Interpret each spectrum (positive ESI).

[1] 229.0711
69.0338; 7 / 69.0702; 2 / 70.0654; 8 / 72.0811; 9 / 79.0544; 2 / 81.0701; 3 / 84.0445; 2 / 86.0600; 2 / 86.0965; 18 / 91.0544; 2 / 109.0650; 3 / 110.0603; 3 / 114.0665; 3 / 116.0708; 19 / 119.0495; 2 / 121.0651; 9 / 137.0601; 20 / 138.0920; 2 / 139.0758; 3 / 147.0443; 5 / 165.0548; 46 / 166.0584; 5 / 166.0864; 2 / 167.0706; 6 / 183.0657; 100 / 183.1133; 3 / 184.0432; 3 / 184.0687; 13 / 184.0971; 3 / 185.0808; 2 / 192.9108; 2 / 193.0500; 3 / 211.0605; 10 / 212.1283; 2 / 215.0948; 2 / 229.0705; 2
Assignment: Mass differences fit CH2O2 to 183.0657, CH2O2 + H2O to 165.0548. Small ions: 137.0601 C8H9O2+, 121.0651 C8H9O+, 70.0654 C4H8N+, 69.0338 C4H5O+. No confident formula. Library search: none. Retention time: 90 s.

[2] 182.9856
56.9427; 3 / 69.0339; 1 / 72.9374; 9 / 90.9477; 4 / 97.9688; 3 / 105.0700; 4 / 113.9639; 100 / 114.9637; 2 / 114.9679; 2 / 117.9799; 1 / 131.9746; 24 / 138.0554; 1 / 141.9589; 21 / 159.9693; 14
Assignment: Reads as inorganic or metal-containing ion. Retention time: 89 s.

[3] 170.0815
55.0548; 7 (C4H7+) / 70.0655; 7 (C4H8N+) / 72.0447; 15 (C3H6NO+ loss of C5H6O2) / 72.0810; 10 (C4H10N+ loss of C4H2O3) / 81.0701; 12 (C6H9+ loss of C2H3NO3) / 82.0653; 6 (C5H8N+ loss of C3H4O3) / 83.0857; 10 (C6H11+ loss of C2HNO3) / 84.0445; 10 (C4H6NO+ loss of C4H6O2) / 84.9598; 6 / 88.9526; 10 / 89.0710; 24 / 93.0700; 6 (C7H9+ loss of CH3NO3) / 96.0808; 10 (C6H10N+ loss of C2H2O3) / 97.0649; 5 (C6H9O+ loss of C2H3NO2) / 100.1121; 15 / 107.0857; 7 / 107.9506; 7 / 109.0650; 21 (C7H9O+ loss of CH3NO2) / 111.0442; 16 (C6H7O2+ loss of C2H5NO) / 111.0807; 14 (C7H11O+ loss of CHNO2) / 123.0806; 9 / 124.0760; 100 (C7H10NO+ loss of CH2O2) / 125.0601; 12 (C7H9O2+ loss of CH3NO) / 125.0794; 9 / 125.0965; 10 / 126.0553; 7 (C6H8NO2+ loss of C2H4O) / 126.0918; 7 (C7H12NO+ loss of CO2) / 127.0757; 5 (C7H11O2+ loss of HNCO) / 130.9668; 32 / 142.1468; 8 / 148.9773; 36 / 152.0709; 6 (C8H10NO2+ loss of H2O) / 153.0551; 7 (C8H9O3+ loss of NH3) / 153.0912; 7 / 154.0865; 5 / 170.0812; 11 (precursor)
Assignment: Best ion formula, uncertain: C8H12NO3+. Retention time: 91 s.

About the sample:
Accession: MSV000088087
